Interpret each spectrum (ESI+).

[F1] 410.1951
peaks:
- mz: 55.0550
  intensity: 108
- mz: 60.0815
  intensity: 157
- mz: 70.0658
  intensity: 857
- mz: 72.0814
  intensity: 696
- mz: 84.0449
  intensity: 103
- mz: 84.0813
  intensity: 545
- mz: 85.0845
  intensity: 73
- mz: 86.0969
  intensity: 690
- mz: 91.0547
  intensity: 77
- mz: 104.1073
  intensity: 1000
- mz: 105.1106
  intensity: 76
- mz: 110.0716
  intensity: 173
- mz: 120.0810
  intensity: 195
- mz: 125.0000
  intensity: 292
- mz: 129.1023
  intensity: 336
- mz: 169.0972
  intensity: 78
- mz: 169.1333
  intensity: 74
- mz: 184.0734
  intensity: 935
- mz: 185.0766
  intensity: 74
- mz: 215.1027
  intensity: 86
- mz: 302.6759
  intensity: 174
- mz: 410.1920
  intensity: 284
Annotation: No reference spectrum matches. No formula scored well. By mass alone: 120.0810 C8H10N+, 110.0716 C5H8N3+, 104.1073 C5H14NO+, 91.0547 C7H7+, 86.0969 C5H12N+, 84.0813 C5H10N+, 84.0449 C4H6NO+, 72.0814 C4H10N+, 70.0658 C4H8N+, 60.0815 C3H10N+, 55.0550 C4H7+. Retention 2.2 min.

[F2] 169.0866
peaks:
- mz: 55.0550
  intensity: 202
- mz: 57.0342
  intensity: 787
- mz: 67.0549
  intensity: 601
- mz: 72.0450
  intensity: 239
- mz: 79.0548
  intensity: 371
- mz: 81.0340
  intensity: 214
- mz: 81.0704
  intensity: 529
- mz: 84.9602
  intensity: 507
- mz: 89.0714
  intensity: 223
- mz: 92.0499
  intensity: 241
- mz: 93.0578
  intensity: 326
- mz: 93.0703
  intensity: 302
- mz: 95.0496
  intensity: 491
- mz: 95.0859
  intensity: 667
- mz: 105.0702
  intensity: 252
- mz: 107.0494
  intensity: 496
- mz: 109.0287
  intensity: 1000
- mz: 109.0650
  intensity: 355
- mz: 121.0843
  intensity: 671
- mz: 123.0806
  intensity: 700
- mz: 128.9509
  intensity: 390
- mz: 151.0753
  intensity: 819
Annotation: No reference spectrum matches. No formula scored well. Precursor loses CH4S to 121.0843, C2H4O2 to 109.0650, CH2O2 + H2O to 105.0702, C2H2O3 to 95.0859. By mass alone: 109.0650 C7H9O+, 109.0287 C6H5O2+, 107.0494 C7H7O+, 105.0702 C8H9+, 95.0859 C7H11+, 95.0496 C6H7O+, 93.0703 C7H9+, 92.0499 C6H6N+, 89.0714 C3H9N2O+, 81.0704 C6H9+, 81.0340 C5H5O+, 79.0548 C6H7+, 67.0549 C5H7+, 57.0342 C3H5O+, 55.0550 C4H7+. Retention 2.2 min.

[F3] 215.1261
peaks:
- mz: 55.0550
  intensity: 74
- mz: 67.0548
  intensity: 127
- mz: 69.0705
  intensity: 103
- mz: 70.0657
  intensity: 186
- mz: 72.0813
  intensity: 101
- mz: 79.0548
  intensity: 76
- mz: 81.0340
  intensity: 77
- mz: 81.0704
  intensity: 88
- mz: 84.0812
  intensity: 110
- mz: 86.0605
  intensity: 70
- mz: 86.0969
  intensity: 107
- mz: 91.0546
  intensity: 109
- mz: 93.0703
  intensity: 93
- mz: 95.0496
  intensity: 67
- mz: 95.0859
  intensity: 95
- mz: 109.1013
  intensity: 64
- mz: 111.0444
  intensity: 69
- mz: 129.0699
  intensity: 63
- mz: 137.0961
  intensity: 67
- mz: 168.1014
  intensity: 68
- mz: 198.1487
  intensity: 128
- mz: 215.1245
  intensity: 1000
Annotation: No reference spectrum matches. No formula scored well. By mass alone: 109.1013 C8H13+, 86.0969 C5H12N+, 84.0812 C5H10N+, 72.0813 C4H10N+, 70.0657 C4H8N+. Retention 2.2 min.

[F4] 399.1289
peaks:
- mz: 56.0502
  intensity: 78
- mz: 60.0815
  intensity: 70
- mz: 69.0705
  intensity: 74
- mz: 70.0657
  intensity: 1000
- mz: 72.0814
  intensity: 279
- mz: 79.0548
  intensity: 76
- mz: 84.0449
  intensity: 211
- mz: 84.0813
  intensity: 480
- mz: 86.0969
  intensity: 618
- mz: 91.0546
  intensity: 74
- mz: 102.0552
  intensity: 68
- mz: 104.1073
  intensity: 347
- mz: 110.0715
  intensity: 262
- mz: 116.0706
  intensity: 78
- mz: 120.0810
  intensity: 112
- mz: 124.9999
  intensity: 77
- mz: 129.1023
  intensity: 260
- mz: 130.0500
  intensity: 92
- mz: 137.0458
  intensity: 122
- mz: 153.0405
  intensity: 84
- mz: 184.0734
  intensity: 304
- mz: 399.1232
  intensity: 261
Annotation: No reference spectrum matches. Candidate ion formulas, none certain: C19H19N4O6+ (score 0.37, explains 97%). By mass alone: 130.0500 C5H8NO3+, 120.0810 C8H10N+, 116.0706 C5H10NO2+, 110.0715 C5H8N3+, 104.1073 C5H14NO+, 102.0552 C4H8NO2+, 91.0546 C7H7+, 86.0969 C5H12N+, 84.0813 C5H10N+, 84.0449 C4H6NO+, 79.0548 C6H7+, 72.0814 C4H10N+, 70.0657 C4H8N+, 69.0705 C5H9+, 60.0815 C3H10N+, 56.0502 C3H6N+. Retention 2.2 min.

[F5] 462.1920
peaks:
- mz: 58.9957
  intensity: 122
  label: "C2H3S+"
- mz: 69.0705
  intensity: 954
  label: "C5H9+"
- mz: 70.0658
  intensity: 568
  label: "C4H8N+"
- mz: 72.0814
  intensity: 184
  label: "C4H10N+"
- mz: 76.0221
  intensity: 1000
  label: "C2H6NS+"
- mz: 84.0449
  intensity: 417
  label: "C4H6NO+"
- mz: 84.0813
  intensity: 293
  label: "C5H10N+"
- mz: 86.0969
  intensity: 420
  label: "C5H12N+"
- mz: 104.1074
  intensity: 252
  label: "C5H14NO+"
- mz: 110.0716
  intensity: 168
  label: "C5H8N3+"
- mz: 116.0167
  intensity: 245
  label: "C4H6NOS+"
- mz: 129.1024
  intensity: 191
  label: "C6H13N2O+"
- mz: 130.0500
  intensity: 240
  label: "C5H8NO3+"
- mz: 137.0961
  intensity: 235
  label: "C9H13O+"
- mz: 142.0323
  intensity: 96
  label: "C6H8NOS+"
- mz: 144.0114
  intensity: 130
  label: "C5H6NO2S+"
- mz: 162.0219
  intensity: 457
  label: "C5H8NO3S+"
- mz: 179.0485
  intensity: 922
  label: "C5H11N2O3S+"
- mz: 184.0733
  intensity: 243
  label: "C9H12O4+•"
- mz: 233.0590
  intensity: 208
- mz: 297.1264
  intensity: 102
  label: "C14H21N2O3S+"
- mz: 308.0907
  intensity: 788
  label: "C10H18N3O6S+"
Annotation: Tentative composition C19H32N3O8S+. This ion alone may not settle the call. Estimated probability 0.56. Retention 2.2 min.

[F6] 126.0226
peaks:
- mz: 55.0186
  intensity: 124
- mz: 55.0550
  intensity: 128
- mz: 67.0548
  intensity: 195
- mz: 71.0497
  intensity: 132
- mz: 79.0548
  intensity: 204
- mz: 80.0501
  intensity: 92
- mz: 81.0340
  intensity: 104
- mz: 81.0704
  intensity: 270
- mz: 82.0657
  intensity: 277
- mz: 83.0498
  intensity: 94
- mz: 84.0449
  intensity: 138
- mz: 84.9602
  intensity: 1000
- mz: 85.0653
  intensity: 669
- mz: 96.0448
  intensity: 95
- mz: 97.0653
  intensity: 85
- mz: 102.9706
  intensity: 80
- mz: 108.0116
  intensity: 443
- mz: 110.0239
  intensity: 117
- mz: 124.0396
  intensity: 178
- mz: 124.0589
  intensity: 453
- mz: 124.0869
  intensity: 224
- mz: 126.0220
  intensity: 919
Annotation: The ion is C2H8NO3S+. Much of the strong signal is not assigned to this ion. Retention 2.2 min.

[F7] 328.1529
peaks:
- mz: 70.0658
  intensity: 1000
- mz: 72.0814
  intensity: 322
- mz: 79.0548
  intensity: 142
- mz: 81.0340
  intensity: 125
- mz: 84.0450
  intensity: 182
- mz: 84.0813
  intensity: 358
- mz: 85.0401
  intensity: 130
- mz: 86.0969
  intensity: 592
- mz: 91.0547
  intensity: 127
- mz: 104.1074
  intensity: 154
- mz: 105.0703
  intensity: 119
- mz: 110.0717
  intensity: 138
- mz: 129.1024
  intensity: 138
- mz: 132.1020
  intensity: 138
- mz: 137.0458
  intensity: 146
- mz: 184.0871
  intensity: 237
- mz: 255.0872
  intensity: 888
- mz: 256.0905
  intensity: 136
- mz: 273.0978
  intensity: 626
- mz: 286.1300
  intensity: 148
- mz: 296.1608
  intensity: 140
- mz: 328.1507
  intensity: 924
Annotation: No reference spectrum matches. No formula scored well. By mass alone: 110.0717 C5H8N3+, 105.0703 C8H9+, 104.1074 C5H14NO+, 91.0547 C7H7+, 86.0969 C5H12N+, 85.0401 C3H5N2O+, 84.0813 C5H10N+, 84.0450 C4H6NO+, 81.0340 C5H5O+, 79.0548 C6H7+, 72.0814 C4H10N+, 70.0658 C4H8N+. Retention 2.2 min.

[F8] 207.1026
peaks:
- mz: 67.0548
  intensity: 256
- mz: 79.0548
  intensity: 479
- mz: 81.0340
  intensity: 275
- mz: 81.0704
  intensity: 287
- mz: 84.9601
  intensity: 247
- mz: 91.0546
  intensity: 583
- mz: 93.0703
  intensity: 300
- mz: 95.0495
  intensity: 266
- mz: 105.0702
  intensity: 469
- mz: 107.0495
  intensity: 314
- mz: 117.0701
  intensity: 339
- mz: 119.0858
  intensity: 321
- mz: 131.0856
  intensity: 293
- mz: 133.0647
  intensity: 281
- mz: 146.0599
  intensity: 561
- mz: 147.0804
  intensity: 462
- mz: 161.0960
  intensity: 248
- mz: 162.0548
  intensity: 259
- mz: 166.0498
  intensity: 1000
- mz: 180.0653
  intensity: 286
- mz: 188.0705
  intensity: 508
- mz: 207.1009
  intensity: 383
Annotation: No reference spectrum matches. No formula scored well. By mass alone: 131.0856 C10H11+, 119.0858 C9H11+, 117.0701 C9H9+, 107.0495 C7H7O+, 105.0702 C8H9+, 95.0495 C6H7O+, 93.0703 C7H9+, 91.0546 C7H7+, 81.0704 C6H9+, 81.0340 C5H5O+, 79.0548 C6H7+, 67.0548 C5H7+. Retention 2.2 min.

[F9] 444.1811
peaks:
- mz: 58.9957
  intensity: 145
  label: "C2H3S+"
- mz: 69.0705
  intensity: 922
  label: "C5H9+"
- mz: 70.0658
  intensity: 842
  label: "C4H8N+"
- mz: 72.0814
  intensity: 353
  label: "C4H10N+"
- mz: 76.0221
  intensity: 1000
  label: "C2H6NS+"
- mz: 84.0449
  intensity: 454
  label: "C4H6NO+"
- mz: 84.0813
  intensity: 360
  label: "C5H10N+"
- mz: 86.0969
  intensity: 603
  label: "C5H12N+"
- mz: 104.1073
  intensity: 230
  label: "C5H14NO+"
- mz: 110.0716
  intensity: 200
  label: "C5H8N3+"
- mz: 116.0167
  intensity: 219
  label: "C4H6NOS+"
- mz: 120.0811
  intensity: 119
  label: "C8H10N+"
- mz: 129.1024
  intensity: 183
  label: "C6H13N2O+"
- mz: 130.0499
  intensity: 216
  label: "C5H8NO3+"
- mz: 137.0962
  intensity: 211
  label: "C9H13O+"
- mz: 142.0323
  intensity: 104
  label: "C6H8NOS+"
- mz: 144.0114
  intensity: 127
  label: "C5H6NO2S+"
- mz: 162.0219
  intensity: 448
  label: "C5H8NO3S+"
- mz: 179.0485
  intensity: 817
  label: "C5H11N2O3S+"
- mz: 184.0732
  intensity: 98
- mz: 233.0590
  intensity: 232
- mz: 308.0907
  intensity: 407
  label: "C10H18N3O6S+"
Annotation: Likely formula C19H29N3O7S ([M+H]+, ion C19H30N3O7S+). Estimated probability 0.82. Retention 2.2 min.
Ranked candidates for C19H29N3O7S [M+H]+: CCCCC=CC=CC(=O)NC(CCC(=O)NC(CS)C(=O)NCC(=O)O)C(=O)O (in silico), p=0.20; none of these, p=0.80

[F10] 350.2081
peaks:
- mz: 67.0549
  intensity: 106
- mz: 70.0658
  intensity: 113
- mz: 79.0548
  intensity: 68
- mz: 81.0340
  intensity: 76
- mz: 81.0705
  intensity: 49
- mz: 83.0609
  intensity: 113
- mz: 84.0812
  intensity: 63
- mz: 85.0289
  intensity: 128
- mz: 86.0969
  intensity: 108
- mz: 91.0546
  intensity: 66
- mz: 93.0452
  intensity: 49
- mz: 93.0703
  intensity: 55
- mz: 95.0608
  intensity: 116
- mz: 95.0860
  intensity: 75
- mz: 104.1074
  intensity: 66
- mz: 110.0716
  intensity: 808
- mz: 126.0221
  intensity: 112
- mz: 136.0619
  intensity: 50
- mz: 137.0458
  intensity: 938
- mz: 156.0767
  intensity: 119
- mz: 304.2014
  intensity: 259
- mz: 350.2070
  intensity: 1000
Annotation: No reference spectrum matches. No formula scored well. By mass alone: 156.0767 C6H10N3O2+, 110.0716 C5H8N3+, 104.1074 C5H14NO+, 95.0860 C7H11+, 95.0608 C5H7N2+, 93.0703 C7H9+, 93.0452 C5H5N2+, 91.0546 C7H7+, 86.0969 C5H12N+, 85.0289 C4H5O2+, 84.0812 C5H10N+, 83.0609 C4H7N2+, 81.0705 C6H9+, 81.0340 C5H5O+, 79.0548 C6H7+, 70.0658 C4H8N+, 67.0549 C5H7+. Retention 2.2 min.

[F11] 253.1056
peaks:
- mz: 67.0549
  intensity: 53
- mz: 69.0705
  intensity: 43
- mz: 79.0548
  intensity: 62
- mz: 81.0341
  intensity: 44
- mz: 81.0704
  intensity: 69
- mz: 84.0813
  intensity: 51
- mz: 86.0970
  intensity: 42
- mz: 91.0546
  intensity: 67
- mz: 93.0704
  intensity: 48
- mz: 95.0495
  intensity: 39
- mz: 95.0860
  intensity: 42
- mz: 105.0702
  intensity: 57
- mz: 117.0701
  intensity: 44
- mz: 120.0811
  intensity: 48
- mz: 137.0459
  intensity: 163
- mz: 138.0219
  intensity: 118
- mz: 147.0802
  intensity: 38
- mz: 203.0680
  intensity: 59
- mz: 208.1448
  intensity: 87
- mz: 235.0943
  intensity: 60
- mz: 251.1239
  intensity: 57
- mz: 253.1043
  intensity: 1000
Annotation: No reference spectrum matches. No formula scored well. By mass alone: 120.0811 C8H10N+, 117.0701 C9H9+, 105.0702 C8H9+, 95.0860 C7H11+, 95.0495 C6H7O+, 93.0704 C7H9+, 91.0546 C7H7+, 86.0970 C5H12N+, 84.0813 C5H10N+, 81.0704 C6H9+, 81.0341 C5H5O+, 79.0548 C6H7+, 69.0705 C5H9+, 67.0549 C5H7+. Retention 2.2 min.

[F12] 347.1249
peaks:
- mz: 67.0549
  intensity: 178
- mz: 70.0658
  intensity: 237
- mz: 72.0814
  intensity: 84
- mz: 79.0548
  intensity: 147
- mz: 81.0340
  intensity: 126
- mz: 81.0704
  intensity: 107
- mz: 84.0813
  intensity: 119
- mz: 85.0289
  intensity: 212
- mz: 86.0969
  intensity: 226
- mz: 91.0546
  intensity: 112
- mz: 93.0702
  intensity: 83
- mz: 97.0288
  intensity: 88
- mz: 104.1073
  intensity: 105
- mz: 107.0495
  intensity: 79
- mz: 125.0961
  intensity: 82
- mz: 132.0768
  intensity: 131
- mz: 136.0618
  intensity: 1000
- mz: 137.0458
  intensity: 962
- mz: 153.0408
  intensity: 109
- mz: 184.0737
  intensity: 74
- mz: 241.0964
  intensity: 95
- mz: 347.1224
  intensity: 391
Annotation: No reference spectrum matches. No formula scored well. By mass alone: 107.0495 C7H7O+, 104.1073 C5H14NO+, 97.0288 C5H5O2+, 93.0702 C7H9+, 91.0546 C7H7+, 86.0969 C5H12N+, 85.0289 C4H5O2+, 84.0813 C5H10N+, 81.0704 C6H9+, 81.0340 C5H5O+, 79.0548 C6H7+, 72.0814 C4H10N+, 70.0658 C4H8N+, 67.0549 C5H7+. Retention 2.2 min.

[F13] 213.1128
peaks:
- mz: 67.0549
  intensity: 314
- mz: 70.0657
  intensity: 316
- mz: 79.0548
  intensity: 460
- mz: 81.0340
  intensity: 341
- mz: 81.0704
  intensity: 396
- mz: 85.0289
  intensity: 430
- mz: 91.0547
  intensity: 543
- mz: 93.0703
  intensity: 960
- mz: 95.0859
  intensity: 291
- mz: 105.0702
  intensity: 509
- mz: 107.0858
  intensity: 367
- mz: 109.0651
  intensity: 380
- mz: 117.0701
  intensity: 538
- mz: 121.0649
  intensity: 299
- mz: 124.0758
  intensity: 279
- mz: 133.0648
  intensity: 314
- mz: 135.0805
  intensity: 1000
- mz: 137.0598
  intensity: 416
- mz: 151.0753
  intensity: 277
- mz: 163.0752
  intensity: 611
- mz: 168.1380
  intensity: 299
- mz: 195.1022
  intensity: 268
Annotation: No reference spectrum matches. No formula scored well. Precursor loses H2O to 195.1022, C5H8O4 to 81.0704, C6H10O4 to 67.0549. By mass alone: 109.0651 C7H9O+, 107.0858 C8H11+, 105.0702 C8H9+, 95.0859 C7H11+, 93.0703 C7H9+, 91.0547 C7H7+, 85.0289 C4H5O2+, 81.0704 C6H9+, 81.0340 C5H5O+, 79.0548 C6H7+, 70.0657 C4H8N+, 67.0549 C5H7+. Retention 2.2 min.

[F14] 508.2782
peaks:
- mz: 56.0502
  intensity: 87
  label: "C3H6N+"
- mz: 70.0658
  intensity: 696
  label: "C4H8N+"
- mz: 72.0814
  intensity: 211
  label: "C4H10N+"
- mz: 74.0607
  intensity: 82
  label: "C3H8NO+"
- mz: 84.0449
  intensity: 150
  label: "C4H6NO+"
- mz: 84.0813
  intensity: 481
  label: "C5H10N+"
- mz: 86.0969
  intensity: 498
  label: "C5H12N+"
- mz: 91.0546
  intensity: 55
  label: "C7H7+"
- mz: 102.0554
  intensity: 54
  label: "C4H8NO2+"
- mz: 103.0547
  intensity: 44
  label: "C8H7+"
- mz: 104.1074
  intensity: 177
  label: "C5H14NO+"
- mz: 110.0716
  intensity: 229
  label: "C5H8N3+"
- mz: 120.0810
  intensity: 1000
  label: "C8H10N+"
- mz: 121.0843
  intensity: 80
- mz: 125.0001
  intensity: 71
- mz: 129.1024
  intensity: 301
  label: "C6H13N2O+"
- mz: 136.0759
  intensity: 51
  label: "C8H10NO+"
- mz: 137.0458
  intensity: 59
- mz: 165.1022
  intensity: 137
  label: "C9H13N2O+"
- mz: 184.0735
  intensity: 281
  label: "C9H12O4+•"
- mz: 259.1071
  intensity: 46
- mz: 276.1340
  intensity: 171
  label: "C14H18N3O3+"
Annotation: Tentative composition C24H38N5O7+. A better scan would help confirm this. Estimated probability 0.68. Retention 2.2 min.

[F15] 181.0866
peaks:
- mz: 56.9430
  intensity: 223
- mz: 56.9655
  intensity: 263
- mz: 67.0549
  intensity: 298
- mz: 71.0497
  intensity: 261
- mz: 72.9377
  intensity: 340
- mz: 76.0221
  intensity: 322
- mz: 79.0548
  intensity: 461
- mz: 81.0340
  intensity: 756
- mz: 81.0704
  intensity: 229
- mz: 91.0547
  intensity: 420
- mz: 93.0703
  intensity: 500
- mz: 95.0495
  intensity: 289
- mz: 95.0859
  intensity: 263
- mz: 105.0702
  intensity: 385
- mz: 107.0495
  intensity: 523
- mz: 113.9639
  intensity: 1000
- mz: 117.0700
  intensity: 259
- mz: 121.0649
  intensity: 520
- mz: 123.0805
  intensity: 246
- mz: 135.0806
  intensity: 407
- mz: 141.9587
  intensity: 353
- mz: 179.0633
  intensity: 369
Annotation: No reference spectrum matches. No formula scored well. Precursor loses CH2O2 to 135.0806, C2H4O2 to 121.0649, CH2O2 + H2O to 117.0700, C3H2O3 to 95.0859. By mass alone: 117.0700 C9H9+, 107.0495 C7H7O+, 105.0702 C8H9+, 95.0859 C7H11+, 95.0495 C6H7O+, 93.0703 C7H9+, 91.0547 C7H7+, 81.0704 C6H9+, 81.0340 C5H5O+, 79.0548 C6H7+, 71.0497 C4H7O+, 67.0549 C5H7+. Retention 2.2 min.

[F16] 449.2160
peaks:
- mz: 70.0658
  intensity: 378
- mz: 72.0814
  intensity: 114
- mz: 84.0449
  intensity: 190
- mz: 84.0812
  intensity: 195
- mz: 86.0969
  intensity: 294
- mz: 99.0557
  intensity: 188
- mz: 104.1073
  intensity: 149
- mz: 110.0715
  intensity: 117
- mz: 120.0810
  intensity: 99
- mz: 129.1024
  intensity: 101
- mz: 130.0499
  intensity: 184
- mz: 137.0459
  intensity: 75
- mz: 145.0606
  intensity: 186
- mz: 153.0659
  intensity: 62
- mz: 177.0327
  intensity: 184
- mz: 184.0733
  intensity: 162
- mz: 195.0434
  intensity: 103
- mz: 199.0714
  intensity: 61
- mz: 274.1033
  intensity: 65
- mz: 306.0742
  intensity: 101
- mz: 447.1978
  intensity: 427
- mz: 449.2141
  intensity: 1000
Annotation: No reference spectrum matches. No formula scored well. By mass alone: 145.0606 C5H9N2O3+, 130.0499 C5H8NO3+, 120.0810 C8H10N+, 110.0715 C5H8N3+, 104.1073 C5H14NO+, 99.0557 C4H7N2O+, 86.0969 C5H12N+, 84.0812 C5H10N+, 84.0449 C4H6NO+, 72.0814 C4H10N+, 70.0658 C4H8N+. Retention 2.2 min.

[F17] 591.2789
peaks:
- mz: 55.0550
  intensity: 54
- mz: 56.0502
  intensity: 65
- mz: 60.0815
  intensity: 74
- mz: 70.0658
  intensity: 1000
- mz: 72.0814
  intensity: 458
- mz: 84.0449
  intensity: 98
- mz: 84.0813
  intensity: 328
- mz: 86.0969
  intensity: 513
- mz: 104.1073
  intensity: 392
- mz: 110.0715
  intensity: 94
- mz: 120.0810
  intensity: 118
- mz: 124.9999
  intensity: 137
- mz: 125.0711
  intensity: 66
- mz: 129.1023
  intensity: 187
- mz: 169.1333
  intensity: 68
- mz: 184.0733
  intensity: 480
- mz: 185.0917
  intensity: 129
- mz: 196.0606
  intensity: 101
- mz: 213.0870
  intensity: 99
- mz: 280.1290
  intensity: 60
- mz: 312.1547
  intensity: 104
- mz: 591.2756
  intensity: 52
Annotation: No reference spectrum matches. No formula scored well. By mass alone: 120.0810 C8H10N+, 110.0715 C5H8N3+, 104.1073 C5H14NO+, 86.0969 C5H12N+, 84.0813 C5H10N+, 84.0449 C4H6NO+, 72.0814 C4H10N+, 70.0658 C4H8N+, 60.0815 C3H10N+, 56.0502 C3H6N+, 55.0550 C4H7+. Retention 2.2 min.

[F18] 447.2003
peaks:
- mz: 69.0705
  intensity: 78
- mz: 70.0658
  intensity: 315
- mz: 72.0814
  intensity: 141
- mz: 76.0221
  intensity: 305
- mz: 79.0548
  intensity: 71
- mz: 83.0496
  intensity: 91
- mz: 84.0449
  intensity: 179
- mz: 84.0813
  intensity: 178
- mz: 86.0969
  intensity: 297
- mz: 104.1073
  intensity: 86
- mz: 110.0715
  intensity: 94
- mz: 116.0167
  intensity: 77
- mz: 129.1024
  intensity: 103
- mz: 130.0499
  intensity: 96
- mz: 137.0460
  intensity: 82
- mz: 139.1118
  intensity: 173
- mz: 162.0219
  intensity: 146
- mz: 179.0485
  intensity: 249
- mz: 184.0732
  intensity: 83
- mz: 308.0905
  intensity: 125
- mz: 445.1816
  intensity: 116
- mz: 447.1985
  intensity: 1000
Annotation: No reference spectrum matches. No formula scored well. By mass alone: 130.0499 C5H8NO3+, 110.0715 C5H8N3+, 104.1073 C5H14NO+, 86.0969 C5H12N+, 84.0813 C5H10N+, 84.0449 C4H6NO+, 83.0496 C5H7O+, 79.0548 C6H7+, 72.0814 C4H10N+, 70.0658 C4H8N+, 69.0705 C5H9+. Retention 2.2 min.

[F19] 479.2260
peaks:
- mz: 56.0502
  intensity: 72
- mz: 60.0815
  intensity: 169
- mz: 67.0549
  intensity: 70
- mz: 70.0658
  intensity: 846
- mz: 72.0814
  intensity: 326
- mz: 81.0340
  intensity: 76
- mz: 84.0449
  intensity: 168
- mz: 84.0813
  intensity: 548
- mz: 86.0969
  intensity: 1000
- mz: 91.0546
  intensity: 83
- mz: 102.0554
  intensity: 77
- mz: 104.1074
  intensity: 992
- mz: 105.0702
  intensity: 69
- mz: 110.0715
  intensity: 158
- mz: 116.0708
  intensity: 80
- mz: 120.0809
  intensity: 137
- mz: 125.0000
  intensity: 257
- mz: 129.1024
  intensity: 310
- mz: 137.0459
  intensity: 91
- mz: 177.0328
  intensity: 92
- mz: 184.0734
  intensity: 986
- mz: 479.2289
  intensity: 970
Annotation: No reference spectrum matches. No formula scored well. By mass alone: 120.0809 C8H10N+, 116.0708 C5H10NO2+, 110.0715 C5H8N3+, 105.0702 C8H9+, 104.1074 C5H14NO+, 102.0554 C4H8NO2+, 91.0546 C7H7+, 86.0969 C5H12N+, 84.0813 C5H10N+, 84.0449 C4H6NO+, 81.0340 C5H5O+, 72.0814 C4H10N+, 70.0658 C4H8N+, 67.0549 C5H7+, 60.0815 C3H10N+, 56.0502 C3H6N+. Retention 2.3 min.

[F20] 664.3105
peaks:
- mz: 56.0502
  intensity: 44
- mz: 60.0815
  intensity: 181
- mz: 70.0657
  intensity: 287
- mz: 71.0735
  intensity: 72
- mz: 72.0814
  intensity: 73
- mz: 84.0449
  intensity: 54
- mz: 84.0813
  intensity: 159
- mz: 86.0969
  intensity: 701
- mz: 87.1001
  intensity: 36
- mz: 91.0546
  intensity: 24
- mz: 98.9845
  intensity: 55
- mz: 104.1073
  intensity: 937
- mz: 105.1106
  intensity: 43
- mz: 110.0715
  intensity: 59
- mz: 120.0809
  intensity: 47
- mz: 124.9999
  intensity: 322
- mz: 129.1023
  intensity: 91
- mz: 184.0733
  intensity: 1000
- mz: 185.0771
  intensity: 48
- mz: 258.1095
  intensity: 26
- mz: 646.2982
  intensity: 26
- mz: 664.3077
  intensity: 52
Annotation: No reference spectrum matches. No formula scored well. By mass alone: 110.0715 C5H8N3+, 104.1073 C5H14NO+, 86.0969 C5H12N+, 84.0813 C5H10N+, 84.0449 C4H6NO+, 72.0814 C4H10N+, 70.0657 C4H8N+, 60.0815 C3H10N+. Retention 2.3 min.

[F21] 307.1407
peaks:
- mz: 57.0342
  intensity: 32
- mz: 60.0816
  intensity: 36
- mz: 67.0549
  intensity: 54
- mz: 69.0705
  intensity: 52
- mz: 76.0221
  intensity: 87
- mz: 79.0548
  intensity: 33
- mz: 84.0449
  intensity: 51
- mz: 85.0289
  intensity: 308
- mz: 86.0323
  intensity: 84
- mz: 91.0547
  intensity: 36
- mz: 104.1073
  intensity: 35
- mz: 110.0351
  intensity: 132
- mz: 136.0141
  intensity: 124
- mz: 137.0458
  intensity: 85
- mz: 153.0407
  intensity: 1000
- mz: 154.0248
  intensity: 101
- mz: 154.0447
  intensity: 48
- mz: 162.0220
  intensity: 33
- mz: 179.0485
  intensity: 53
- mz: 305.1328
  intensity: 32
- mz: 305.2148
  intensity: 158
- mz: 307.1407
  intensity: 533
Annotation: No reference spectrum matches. No formula scored well. By mass alone: 110.0351 C4H4N3O+, 85.0289 C4H5O2+, 84.0449 C4H6NO+, 69.0705 C5H9+, 67.0549 C5H7+. Retention 2.3 min.

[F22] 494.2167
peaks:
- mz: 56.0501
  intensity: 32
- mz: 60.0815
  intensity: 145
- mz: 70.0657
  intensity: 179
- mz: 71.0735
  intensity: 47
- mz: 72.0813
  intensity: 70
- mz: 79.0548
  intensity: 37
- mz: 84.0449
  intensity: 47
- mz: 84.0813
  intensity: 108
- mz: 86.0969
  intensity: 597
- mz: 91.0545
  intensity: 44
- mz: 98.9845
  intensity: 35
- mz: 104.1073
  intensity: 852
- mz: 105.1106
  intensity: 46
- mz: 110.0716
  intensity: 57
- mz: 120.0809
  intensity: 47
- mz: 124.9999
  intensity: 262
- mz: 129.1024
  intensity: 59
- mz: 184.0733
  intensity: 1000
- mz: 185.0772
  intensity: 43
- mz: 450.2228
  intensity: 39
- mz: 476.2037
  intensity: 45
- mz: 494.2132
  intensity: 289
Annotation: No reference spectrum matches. No formula scored well. By mass alone: 110.0716 C5H8N3+, 104.1073 C5H14NO+, 86.0969 C5H12N+, 84.0813 C5H10N+, 72.0813 C4H10N+, 70.0657 C4H8N+, 60.0815 C3H10N+. Retention 2.3 min.

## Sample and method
Organism or sample type: Mus musculus
Instrument: Q Exactive
Sample: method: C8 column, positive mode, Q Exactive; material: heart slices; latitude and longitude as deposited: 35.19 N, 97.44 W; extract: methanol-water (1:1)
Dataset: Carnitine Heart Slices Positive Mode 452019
